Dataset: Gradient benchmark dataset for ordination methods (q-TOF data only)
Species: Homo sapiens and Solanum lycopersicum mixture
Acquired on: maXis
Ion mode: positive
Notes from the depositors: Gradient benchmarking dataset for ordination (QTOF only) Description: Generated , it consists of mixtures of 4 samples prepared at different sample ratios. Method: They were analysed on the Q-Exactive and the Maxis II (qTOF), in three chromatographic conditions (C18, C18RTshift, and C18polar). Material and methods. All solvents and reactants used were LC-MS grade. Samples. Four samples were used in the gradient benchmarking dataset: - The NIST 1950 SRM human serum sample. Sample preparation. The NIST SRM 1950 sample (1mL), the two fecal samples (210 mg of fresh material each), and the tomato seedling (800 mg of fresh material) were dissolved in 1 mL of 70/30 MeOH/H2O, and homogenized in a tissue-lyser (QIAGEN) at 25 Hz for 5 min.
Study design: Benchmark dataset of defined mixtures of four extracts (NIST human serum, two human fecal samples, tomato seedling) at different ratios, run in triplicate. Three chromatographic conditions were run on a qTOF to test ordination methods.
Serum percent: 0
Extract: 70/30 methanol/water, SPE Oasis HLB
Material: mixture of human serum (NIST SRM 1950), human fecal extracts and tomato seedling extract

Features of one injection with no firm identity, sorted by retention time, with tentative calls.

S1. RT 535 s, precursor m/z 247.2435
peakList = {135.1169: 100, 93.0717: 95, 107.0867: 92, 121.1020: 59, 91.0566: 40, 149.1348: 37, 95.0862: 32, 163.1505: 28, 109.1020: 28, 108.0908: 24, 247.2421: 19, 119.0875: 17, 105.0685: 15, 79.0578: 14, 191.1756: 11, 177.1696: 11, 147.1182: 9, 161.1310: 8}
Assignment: Best ion formula, uncertain: C18H31+. Another ion of the same compound would help confirm this.

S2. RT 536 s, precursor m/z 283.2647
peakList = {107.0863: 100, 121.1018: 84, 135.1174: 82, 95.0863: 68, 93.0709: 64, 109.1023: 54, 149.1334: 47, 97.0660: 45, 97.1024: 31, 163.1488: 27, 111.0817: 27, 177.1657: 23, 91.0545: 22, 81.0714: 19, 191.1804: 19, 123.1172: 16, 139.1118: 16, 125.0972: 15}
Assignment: Best ion formula, uncertain: C18H35O2+. Another ion of the same compound would help confirm this.
Peak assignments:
  139.1118 C9H15O+
  135.1174 C10H15+
  123.1172 C9H15+
  121.1018 C9H13+
  107.0863 C8H11+
  95.0863 C7H11+
  91.0545 C7H7+

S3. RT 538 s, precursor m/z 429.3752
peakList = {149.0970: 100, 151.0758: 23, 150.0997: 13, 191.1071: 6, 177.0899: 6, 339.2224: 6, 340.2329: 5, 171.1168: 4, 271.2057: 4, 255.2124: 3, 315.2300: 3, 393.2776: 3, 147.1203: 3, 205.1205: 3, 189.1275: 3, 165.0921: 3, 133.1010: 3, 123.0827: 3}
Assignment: Best ion formula, uncertain: C29H49O2+. This scan alone may not settle the call.

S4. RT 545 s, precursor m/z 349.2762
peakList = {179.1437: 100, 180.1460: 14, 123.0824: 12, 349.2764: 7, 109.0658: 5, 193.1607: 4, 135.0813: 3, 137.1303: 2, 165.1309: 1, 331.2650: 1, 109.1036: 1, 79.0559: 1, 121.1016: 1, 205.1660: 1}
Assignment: Ion formula C22H37O3+; adduct and structure open. This scan alone may not settle the call.

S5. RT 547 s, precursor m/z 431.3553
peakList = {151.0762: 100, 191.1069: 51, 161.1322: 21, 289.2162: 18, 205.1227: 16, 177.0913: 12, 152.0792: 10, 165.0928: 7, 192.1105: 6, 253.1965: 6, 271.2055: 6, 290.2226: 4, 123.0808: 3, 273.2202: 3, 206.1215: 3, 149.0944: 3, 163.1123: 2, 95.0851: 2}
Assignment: Best ion formula, uncertain: C28H47O3+.
Peak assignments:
  289.2162 C19H29O2+
  271.2055 C19H27O+
  205.1227 C13H17O2+
  191.1069 C12H15O2+
  177.0913 C11H13O2+
  161.1322 C12H17+
Chance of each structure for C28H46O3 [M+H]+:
  Cc1c(O)cc2c(c1C)OC(C)(CCCC(C)CCCC(C)CCCC(C)C=O)CC2 (in silico) (0.13)
  Cc1c(O)cc2c(c1C)OC(C)(CCCC(C)CCCC(C)CCC1OC1(C)C)CC2 (in silico) (0.04)
  none of these (0.83)

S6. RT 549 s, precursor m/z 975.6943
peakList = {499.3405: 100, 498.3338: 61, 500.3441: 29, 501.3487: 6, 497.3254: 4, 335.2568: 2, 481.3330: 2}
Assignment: Best ion formula, uncertain: C58H96NaO10+. Likely class: Prenol lipids.
Peak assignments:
  498.3338 C31H46O5+•
  497.3254 C31H45O5+

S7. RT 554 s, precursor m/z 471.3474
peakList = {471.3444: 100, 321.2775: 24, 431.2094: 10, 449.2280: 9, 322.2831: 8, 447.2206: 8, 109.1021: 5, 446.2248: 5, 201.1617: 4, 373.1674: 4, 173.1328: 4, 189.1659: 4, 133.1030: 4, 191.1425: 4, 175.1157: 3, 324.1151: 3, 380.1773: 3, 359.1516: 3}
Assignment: Best ion formula, uncertain: C28H48NaO4+.

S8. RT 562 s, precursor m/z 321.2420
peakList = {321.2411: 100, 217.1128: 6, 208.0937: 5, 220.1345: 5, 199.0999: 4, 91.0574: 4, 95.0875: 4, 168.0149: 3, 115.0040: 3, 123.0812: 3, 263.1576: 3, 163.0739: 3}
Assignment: Ion formula C18H34NaO3+; adduct and structure open. Another ion of the same compound would help confirm this.

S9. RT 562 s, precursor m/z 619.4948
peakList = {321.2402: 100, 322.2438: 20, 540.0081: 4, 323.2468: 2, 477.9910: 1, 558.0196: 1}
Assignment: Best ion formula, uncertain: C36H68NaO6+.

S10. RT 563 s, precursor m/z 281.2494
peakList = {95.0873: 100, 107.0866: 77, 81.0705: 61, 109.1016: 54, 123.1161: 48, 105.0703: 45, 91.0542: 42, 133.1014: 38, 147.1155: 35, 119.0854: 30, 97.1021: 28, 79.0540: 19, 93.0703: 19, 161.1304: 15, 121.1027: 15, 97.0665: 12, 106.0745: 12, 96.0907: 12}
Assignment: Ion formula C18H33O2+; adduct and structure open. Likely class: Fatty Acyls. This scan alone may not settle the call.
Peak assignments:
  133.1014 C10H13+
  123.1161 C9H15+
  119.0854 C9H11+
  109.1016 C8H13+
  105.0703 C8H9+
  93.0703 C7H9+
  91.0542 C7H7+
  81.0705 C6H9+
  79.0540 C6H7+

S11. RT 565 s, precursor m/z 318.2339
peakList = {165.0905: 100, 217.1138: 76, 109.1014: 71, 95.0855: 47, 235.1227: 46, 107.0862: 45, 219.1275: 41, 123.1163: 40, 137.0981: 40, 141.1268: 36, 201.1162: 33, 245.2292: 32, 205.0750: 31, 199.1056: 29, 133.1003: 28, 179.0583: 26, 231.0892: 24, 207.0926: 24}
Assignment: Low-mass fragments fit 109.1014 C8H13+, 95.0855 C7H11+.

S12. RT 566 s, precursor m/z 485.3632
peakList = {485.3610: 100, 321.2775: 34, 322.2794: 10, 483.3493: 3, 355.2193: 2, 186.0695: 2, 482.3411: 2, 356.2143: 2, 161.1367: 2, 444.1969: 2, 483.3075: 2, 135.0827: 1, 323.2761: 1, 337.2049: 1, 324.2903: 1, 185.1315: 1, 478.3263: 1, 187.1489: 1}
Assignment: Best ion formula, uncertain: C29H50NaO4+. Another ion of the same compound would help confirm this.
Peak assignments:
  485.3610 C29H50NaO4+ (precursor)
  321.2775 C21H37O2+

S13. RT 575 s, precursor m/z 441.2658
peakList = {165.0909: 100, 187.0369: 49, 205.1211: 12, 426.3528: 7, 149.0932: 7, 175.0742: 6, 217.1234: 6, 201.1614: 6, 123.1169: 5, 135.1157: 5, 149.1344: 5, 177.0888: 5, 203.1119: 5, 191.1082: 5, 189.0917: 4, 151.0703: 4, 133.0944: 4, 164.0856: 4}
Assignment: Best ion formula, uncertain: C27H37O5+. The call may need more than this one scan.
Peak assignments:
  205.1211 C13H17O2+
  175.0742 C11H11O2+
  165.0909 C10H13O2+
  135.1157 C10H15+
  123.1169 C9H15+

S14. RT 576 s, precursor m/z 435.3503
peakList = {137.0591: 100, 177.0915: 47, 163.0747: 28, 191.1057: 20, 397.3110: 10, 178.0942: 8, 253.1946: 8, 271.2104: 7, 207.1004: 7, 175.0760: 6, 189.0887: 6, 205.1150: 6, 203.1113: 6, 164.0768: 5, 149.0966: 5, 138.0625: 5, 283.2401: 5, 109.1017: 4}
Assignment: Best ion formula, uncertain: C27H47O4+. This scan alone may not settle the call.
Peak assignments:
  207.1004 C12H15O3+
  191.1057 C12H15O2+
  177.0915 C11H13O2+
  163.0747 C10H11O2+
  149.0966 C10H13O+
  137.0591 C8H9O2+
  109.1017 C8H13+
Chance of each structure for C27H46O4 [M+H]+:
  [16]-Gingerol, CCCCCCCCCCCCCCCC(O)CC(=O)CCc1ccc(O)c(OC)c1 (0.22)
  Cc1cc(O)cc2c1OC(C)(CCCC(C)CCCC(C)CCCC(CO)CO)CC2 (0.03)
  none of these (0.75)

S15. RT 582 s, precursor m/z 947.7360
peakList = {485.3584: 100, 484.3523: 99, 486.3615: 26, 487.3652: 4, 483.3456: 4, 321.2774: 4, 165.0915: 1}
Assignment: Best ion formula, uncertain: C58H100NaO8+. Another ion of the same compound would help confirm this.
Peak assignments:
  485.3584 C29H50NaO4+

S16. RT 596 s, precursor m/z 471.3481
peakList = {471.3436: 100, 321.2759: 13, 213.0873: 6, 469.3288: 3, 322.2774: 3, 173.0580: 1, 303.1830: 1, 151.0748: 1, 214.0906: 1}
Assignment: C28H48NaO4+; most likely C28H48O4 as [M+Na]+. No structure assigned.
Peak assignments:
  471.3436 C28H48NaO4+ (precursor)
  321.2759 C19H38NaO2+
  213.0873 C12H14NaO2+
  151.0748 C9H11O2+
Chance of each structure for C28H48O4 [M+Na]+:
  Cc1c(O)cc2c(c1C)OC(C)(CCCC(C)CCCC(C)(O)CCCC(C)(C)O)CC2 (in silico) (0.14)
  none of these (0.86)

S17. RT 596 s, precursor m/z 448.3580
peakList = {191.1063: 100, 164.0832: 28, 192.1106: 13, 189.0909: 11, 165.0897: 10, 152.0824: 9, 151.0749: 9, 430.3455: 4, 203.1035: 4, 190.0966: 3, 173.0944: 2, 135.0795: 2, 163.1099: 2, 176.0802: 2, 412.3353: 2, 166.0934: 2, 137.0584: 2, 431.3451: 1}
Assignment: Ranked ion formulas (unconfirmed): C24H51NO4P+ (score 0.56, explains 60%); C26H46N3O3+ (score 0.09, explains 74%). If right, neutral C24H50NO4P, [M+H]+.

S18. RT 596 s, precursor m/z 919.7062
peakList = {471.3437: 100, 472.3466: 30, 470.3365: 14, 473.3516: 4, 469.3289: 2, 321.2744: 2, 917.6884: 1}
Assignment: Best ion formula, uncertain: C56H96NaO8+.

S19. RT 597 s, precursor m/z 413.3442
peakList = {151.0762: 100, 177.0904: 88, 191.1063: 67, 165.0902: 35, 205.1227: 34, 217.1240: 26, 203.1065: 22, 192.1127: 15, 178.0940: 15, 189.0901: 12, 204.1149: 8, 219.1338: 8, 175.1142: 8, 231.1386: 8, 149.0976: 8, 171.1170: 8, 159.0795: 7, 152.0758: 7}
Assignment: Low-mass fragments fit 171.1170 C13H15+.

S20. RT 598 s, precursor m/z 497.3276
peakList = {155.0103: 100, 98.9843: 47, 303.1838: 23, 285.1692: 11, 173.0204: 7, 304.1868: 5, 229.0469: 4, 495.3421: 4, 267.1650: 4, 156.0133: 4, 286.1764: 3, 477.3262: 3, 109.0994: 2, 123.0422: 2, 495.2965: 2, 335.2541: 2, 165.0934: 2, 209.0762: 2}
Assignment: Tentatively the lipid LPG O-18:1 (C24H49O8P, [M+H]+).
Peak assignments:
  229.0469 C6H14O7P+
  173.0204 C3H10O6P+
  155.0103 C3H8O5P+
  98.9843 H4O4P+

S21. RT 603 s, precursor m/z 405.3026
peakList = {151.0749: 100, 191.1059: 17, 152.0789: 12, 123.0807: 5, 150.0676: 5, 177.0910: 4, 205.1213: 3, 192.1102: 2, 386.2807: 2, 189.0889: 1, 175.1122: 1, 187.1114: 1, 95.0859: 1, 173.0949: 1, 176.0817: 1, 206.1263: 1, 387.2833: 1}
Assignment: Tentatively 11'-Carboxy-gamma-chromanol, Cc1c(O)cc2c(c1C)OC(C)(CCCC(C)CCCC(C)CCC(=O)O)CC2 or a related isomer (C25H40O4, [M+H]+). Likely class: Prenol lipids.
Peak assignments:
  191.1059 C12H15O2+
  151.0749 C9H11O2+
  123.0807 C8H11O+
Chance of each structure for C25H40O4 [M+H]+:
  11'-Carboxy-gamma-chromanol, Cc1c(O)cc2c(c1C)OC(C)(CCCC(C)CCCC(C)CCC(=O)O)CC2 (0.46)
  none of these (0.54)

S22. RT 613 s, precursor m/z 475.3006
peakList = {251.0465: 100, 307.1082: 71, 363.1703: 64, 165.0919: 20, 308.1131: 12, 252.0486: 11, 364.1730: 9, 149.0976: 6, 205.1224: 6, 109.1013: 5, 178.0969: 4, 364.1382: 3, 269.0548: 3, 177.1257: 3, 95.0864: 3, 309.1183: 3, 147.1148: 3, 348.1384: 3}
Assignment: [M+H]+ of C28H43O4P; best candidate, uncertain: bis(2,4-ditert-butylphenyl) hydrogen phosphate, CC(C)(C)c1ccc(OP(=O)(O)Oc2ccc(C(C)(C)C)cc2C(C)(C)C)c(C(C)(C)C)c1. Likely class: Organic phosphoric acids and derivatives.
Peak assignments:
  363.1703 C20H28O4P+
  307.1082 C16H20O4P+
  251.0465 C12H12O4P+
  109.1013 C8H13+
Chance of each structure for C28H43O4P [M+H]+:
  bis(2,4-ditert-butylphenyl) hydrogen phosphate, CC(C)(C)c1ccc(OP(=O)(O)Oc2ccc(C(C)(C)C)cc2C(C)(C)C)c(C(C)(C)C)c1 (0.68)
  none of these (0.32)

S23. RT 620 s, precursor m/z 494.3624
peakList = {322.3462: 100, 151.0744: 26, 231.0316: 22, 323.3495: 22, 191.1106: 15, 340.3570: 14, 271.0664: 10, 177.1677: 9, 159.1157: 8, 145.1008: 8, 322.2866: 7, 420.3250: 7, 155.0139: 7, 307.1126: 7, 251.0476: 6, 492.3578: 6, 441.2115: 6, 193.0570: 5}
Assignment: Tentatively the lipid LPE O-20:1 (C25H52NO6P, [M+H]+).
Peak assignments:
  340.3570 C22H46NO+
  322.3462 C22H44N+
  159.1157 C12H15+
  151.0744 C9H11O2+
  145.1008 C11H13+

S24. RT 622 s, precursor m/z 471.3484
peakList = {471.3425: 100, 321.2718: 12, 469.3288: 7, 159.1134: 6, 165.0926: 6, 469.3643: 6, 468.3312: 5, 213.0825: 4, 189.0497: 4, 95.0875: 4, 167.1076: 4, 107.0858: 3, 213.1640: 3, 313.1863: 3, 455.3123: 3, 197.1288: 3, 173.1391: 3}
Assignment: Low-mass fragments fit 173.1391 C7H17N4O+, 107.0858 C8H11+.

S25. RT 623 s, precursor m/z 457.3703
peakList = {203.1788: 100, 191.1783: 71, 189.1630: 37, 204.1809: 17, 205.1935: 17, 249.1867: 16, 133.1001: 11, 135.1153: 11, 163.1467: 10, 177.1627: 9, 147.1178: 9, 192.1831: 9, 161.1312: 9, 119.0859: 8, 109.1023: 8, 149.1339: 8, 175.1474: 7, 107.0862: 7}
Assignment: Best ion formula, uncertain: C30H49O3+. Another ion of the same compound would help confirm this.
Peak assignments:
  203.1788 C15H23+
  191.1783 C14H23+
  189.1630 C14H21+
  177.1627 C13H21+
  175.1474 C13H19+
  161.1312 C12H17+
  133.1001 C10H13+
  119.0859 C9H11+
  107.0862 C8H11+
